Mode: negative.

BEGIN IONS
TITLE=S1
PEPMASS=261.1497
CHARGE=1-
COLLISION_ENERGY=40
84.935 11
93.035 89 C6H5O-
137.025 100 C7H5O3-
139.113 14 C9H15O-
142.925 23
217.124 13
261.151 92 precursor
END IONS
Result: Tentatively Homosalate, CC1CC(OC(=O)c2ccccc2O)CC(C)(C)C1 or a related isomer (C16H22O3, [M-H]-). Likely class: Benzene and substituted derivatives. Confidence 0.52. Retention time: 22.0 min.
Candidates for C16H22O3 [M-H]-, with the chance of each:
- Homosalate, CC1CC(OC(=O)c2ccccc2O)CC(C)(C)C1 (46%)
- none of these (54%)

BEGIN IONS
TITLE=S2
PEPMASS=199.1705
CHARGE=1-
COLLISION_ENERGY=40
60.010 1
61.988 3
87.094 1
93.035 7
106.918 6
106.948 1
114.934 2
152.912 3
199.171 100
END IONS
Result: Ion formula probably C12H23O2-. Retention time: 22.1 min.

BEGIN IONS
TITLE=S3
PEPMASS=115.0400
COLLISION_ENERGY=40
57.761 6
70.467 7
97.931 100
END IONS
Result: Ion formula C5H7O3-; adduct and structure open. A better scan would help confirm this. The spectrum may be mixed. Retention time: 22.1 min.

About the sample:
Mass spectrometer: Thermo Q Exactive HF-X Orbitrap
Preparation in this study: Serum extracted with 10 volumes ice-cold 80% methanol with 13C6-hippuric acid internal standard; HILIC (SeQuant ZIC-pHILIC) LC-MS on Q Exactive HF-X, full MS with polarity switching; pooled QC with data-dependent MS/MS.
Method: negative ion data-dependent MS/MS
Run type: pooled QC
Sample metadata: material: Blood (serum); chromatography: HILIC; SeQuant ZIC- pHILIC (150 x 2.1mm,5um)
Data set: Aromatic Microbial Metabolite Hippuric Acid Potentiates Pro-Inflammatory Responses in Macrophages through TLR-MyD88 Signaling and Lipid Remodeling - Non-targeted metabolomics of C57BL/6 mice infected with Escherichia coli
